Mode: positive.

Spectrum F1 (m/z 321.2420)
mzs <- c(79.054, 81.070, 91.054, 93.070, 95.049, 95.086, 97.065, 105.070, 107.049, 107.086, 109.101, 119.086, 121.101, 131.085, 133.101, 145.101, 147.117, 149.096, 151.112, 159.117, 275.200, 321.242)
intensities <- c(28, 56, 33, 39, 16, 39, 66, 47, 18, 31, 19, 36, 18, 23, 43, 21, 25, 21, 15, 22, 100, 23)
assignment <- c("C6H7+", "C6H9+", "C7H7+", "C7H9+", "C6H7O+", "C7H11+", "C6H9O+", "C8H9+", "C7H7O+", "C8H11+", "C8H13+", "C9H11+", "C9H13+", "C10H11+ loss of C10H22O3", "C10H13+ loss of C10H20O3", "C11H13+ loss of C9H20O3", "C11H15+ loss of C9H18O3", "C10H13O+ loss of C10H20O2", "C10H15O+ loss of C10H18O2", "C12H15+ loss of C8H18O3", "C18H27O2+ loss of C2H6O", "C20H33O3+ (precursor)")
Result: Tentatively the lipid FA 18:4;O ethyl ester (C20H32O3, [M+H]+). (p = 0.69). Retention time: 817 s.

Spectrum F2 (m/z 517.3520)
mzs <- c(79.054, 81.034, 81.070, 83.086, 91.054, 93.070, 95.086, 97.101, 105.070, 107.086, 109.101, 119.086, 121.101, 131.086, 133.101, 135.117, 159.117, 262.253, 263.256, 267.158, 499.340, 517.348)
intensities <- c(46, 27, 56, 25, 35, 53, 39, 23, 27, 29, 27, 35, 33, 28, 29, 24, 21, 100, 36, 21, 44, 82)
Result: Small ions: 159.117 C12H15+, 135.117 C10H15+, 133.101 C10H13+, 131.086 C10H11+, 121.101 C9H13+, 119.086 C9H11+, 109.101 C8H13+, 107.086 C8H11+, 105.070 C8H9+, 97.101 C7H13+, 95.086 C7H11+, 93.070 C7H9+, 91.054 C7H7+, 83.086 C6H11+, 81.070 C6H9+, 81.034 C5H5O+, 79.054 C6H7+. Often a marker: 91.054 (benzyl or tropylium); isomers are possible. Retention time: 819 s.

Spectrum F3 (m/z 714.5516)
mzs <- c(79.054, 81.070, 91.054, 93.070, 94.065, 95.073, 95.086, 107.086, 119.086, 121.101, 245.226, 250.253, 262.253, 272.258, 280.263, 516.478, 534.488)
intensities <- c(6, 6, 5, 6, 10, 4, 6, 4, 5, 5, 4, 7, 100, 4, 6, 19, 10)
assignment <- c("C6H7+", "C6H9+", "C7H7+", "C7H9+", "C6H8N+", NA, "C7H11+", "C8H11+", "C9H11+", "C9H13+", "C18H29+", "C17H32N+", "C18H32N+", "C16H34NO2+", "C18H34NO+", "C34H62NO2+ loss of C6H14O7", "C34H64NO3+ loss of C6H12O6")
Result: Tentatively the lipid HexCer 34:2;O3 (C40H75NO9, [M+H]+). (p = 0.62). Retention time: 820 s.

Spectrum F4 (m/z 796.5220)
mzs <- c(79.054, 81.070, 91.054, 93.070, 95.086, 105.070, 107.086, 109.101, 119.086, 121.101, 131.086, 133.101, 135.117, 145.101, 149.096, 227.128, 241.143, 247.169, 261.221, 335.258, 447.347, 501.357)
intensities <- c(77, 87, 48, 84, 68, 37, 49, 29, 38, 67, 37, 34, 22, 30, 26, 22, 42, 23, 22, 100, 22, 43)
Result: Small ions: 149.096 C10H13O+, 145.101 C11H13+, 135.117 C10H15+, 133.101 C10H13+, 131.086 C10H11+, 121.101 C9H13+, 119.086 C9H11+, 109.101 C8H13+, 107.086 C8H11+, 105.070 C8H9+, 95.086 C7H11+, 93.070 C7H9+, 91.054 C7H7+, 81.070 C6H9+, 79.054 C6H7+. Often a marker: 91.054 (benzyl or tropylium); isomers are possible. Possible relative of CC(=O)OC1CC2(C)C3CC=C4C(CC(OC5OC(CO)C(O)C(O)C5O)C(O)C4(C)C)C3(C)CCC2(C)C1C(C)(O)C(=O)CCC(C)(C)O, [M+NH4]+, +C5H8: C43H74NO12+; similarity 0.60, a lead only. Retention time: 821 s.

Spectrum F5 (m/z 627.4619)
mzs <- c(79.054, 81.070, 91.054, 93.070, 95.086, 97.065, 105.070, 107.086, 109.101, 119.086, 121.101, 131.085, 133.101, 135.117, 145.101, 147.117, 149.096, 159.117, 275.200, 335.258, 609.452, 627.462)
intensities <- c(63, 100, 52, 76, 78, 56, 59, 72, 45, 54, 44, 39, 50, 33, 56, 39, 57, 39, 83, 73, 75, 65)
assignment <- c("C6H7+", "C6H9+", "C7H7+", "C7H9+", "C7H11+", "C6H9O+", "C8H9+", "C8H11+", "C8H13+", "C9H11+", "C9H13+", "C10H11+", "C10H13+", "C10H15+", "C11H13+", "C11H15+", "C10H13O+", "C12H15+", "C18H27O2+", "C21H35O3+", "C39H61O5+ loss of H2O", "C39H63O6+ (precursor)")
Result: Tentative composition C39H63O6+. Retention time: 824 s.

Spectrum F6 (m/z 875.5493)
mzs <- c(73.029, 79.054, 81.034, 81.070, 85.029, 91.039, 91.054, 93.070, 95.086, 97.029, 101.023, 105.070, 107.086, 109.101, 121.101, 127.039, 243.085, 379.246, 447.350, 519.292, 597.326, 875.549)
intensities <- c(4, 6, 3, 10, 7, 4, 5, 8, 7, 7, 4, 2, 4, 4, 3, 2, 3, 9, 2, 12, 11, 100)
assignment <- c("C3H5O2+", "C6H7+", "C5H5O+", "C6H9+", "C4H5O2+", "C3H7O3+", "C7H7+", "C7H9+", "C7H11+", "C5H5O2+", "C4H5O3+", "C8H9+", "C8H11+", "C8H13+", "C9H13+", "C6H7O3+", "C9H16NaO6+", NA, NA, "C27H44NaO8+", NA, "C47H80NaO13+ (precursor)")
Result: Likely formula C47H80O13 ([M+Na]+, ion C47H80NaO13+). (p = 0.74). Retention time: 833 s.

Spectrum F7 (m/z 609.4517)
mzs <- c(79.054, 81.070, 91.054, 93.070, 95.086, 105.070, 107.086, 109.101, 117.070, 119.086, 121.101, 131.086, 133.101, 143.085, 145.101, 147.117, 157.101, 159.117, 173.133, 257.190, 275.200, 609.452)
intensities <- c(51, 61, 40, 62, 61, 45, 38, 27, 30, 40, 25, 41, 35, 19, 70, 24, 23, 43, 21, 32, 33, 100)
assignment <- c("C6H7+", "C6H9+", "C7H7+", "C7H9+", "C7H11+", "C8H9+", "C8H11+", "C8H13+", "C9H9+", "C9H11+", "C9H13+", "C10H11+", "C10H13+", "C11H11+", "C11H13+", "C11H15+", "C12H13+", "C12H15+", "C13H17+", "C18H25O+", "C18H27O2+", "C39H61O5+ (precursor)")
Result: Tentative composition C39H61O5+. (p = 0.74). Retention time: 835 s.

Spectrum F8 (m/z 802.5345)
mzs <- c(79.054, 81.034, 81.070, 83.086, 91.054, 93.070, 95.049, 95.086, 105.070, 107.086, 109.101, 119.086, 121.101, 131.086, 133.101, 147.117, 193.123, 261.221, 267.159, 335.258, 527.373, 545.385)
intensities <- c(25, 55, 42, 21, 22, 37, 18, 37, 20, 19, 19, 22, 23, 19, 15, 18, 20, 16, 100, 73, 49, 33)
assignment <- c("C6H7+", "C5H5O+", "C6H9+", "C6H11+", "C7H7+", "C7H9+", "C6H7O+", "C7H11+", "C8H9+", "C8H11+", "C8H13+", "C9H11+", "C9H13+", "C10H11+", "C10H13+", "C11H15+", "C12H17O2+", "C18H29O+", "C15H23O4+", "C21H35O3+", NA, NA)
Result: Probably PC 36:5, C44H78NO8P, as [M+Na]+. Another ion of the same compound would help confirm this. (p = 0.80). Retention time: 838 s.

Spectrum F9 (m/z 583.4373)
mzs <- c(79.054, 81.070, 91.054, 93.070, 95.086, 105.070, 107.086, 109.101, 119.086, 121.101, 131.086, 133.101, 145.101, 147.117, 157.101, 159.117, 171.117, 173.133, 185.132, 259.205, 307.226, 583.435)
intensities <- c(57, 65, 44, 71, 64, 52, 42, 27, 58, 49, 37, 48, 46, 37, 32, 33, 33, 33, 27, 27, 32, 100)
assignment <- c("C6H7+", "C6H9+", "C7H7+", "C7H9+", "C7H11+", "C8H9+", "C8H11+", "C8H13+", "C9H11+", "C9H13+", "C10H11+", "C10H13+", "C11H13+", "C11H15+", "C12H13+", "C12H15+", "C13H15+", "C13H17+", "C14H17+", "C18H27O+", "C19H31O3+", "C37H59O5+ (precursor)")
Result: Tentative composition C37H59O5+. A better scan would help confirm this. (p = 0.54). Retention time: 839 s.

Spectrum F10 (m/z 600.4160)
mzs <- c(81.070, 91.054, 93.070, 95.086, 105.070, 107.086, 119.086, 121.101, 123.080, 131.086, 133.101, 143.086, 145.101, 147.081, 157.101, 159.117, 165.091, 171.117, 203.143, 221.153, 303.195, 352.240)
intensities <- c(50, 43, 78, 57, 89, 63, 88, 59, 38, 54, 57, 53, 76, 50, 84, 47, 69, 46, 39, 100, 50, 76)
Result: Small ions: 171.117 C13H15+, 159.117 C12H15+, 157.101 C12H13+, 145.101 C11H13+, 143.086 C11H11+, 133.101 C10H13+, 131.086 C10H11+, 123.080 C8H11O+, 121.101 C9H13+, 119.086 C9H11+, 107.086 C8H11+, 105.070 C8H9+, 95.086 C7H11+, 93.070 C7H9+, 91.054 C7H7+, 81.070 C6H9+. Often a marker: 91.054 (benzyl or tropylium); isomers are possible. Formula candidates: C36H59NO4P+, score 0.09. Retention time: 839 s.

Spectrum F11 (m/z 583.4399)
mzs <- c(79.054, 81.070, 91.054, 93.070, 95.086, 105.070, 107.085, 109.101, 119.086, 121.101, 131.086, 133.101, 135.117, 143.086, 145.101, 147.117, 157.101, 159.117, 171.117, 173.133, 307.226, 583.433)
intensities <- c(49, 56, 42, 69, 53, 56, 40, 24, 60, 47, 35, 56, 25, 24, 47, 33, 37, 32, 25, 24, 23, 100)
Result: Small ions: 173.133 C13H17+, 171.117 C13H15+, 159.117 C12H15+, 157.101 C12H13+, 147.117 C11H15+, 145.101 C11H13+, 143.086 C11H11+, 135.117 C10H15+, 133.101 C10H13+, 131.086 C10H11+, 121.101 C9H13+, 119.086 C9H11+, 109.101 C8H13+, 107.085 C8H11+, 105.070 C8H9+, 95.086 C7H11+, 93.070 C7H9+, 91.054 C7H7+, 81.070 C6H9+, 79.054 C6H7+. Often a marker: 91.054 (benzyl or tropylium); isomers are possible. Formula candidates: C30H63O10+, score 0.36. Retention time: 840 s.

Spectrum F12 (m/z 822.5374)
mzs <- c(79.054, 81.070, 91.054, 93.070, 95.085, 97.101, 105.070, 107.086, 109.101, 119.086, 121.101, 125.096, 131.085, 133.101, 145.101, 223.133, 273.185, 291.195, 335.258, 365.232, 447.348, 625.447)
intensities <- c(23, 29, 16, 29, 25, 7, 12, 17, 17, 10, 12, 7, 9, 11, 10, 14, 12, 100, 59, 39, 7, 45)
assignment <- c("C6H7+", "C6H9+", "C7H7+", "C7H9+", "C7H11+", "C7H13+", "C8H9+", "C8H11+", "C8H13+", "C9H11+", "C9H13+", "C8H13O+", "C10H11+", "C10H13+", "C11H13+", "C13H19O3+", "C18H25O2+", "C18H27O3+", "C21H35O3+", "C21H33O5+", "C28H47O4+", "C39H61O6+ loss of C6H15NO6")
Result: Likely formula C45H72O12 ([M+NH4]+, ion C45H76NO12+). (p = 0.75). Retention time: 849 s.

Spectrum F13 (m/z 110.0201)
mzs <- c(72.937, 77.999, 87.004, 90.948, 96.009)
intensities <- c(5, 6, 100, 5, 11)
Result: Likely magnesium adduct ion: MgC2H4N3O+. (p = 0.92). Retention time: 850 s.

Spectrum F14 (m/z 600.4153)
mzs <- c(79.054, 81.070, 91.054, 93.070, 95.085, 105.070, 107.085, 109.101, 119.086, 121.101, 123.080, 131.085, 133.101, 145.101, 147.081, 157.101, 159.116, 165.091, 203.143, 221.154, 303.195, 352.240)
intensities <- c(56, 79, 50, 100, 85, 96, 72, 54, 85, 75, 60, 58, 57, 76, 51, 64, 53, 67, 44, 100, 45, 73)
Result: Tentative composition C40H55O4+. Likely class: Prenol lipids. The selected precursor is its M+1 isotope peak. (p = 0.88). Retention time: 855 s.

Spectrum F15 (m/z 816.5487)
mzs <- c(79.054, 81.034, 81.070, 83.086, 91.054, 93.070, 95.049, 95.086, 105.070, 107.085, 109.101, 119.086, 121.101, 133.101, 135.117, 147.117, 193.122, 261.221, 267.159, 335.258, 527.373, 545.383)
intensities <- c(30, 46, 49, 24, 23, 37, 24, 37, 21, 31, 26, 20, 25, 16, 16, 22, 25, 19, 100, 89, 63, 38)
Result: Small ions: 147.117 C11H15+, 135.117 C10H15+, 133.101 C10H13+, 121.101 C9H13+, 119.086 C9H11+, 109.101 C8H13+, 107.085 C8H11+, 105.070 C8H9+, 95.086 C7H11+, 95.049 C6H7O+, 93.070 C7H9+, 91.054 C7H7+, 83.086 C6H11+, 81.070 C6H9+, 81.034 C5H5O+, 79.054 C6H7+. Often a marker: 91.054 (benzyl or tropylium); isomers are possible. Retention time: 855 s.

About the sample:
Source: Solanum lycopersicum
Acquired on: Q Exactive
Time: 2 days post planting
Extract: methanol-water (1:1)
Material: Seedling
Method: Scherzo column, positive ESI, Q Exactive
Dataset: Tomato Endophyte Positive Mode
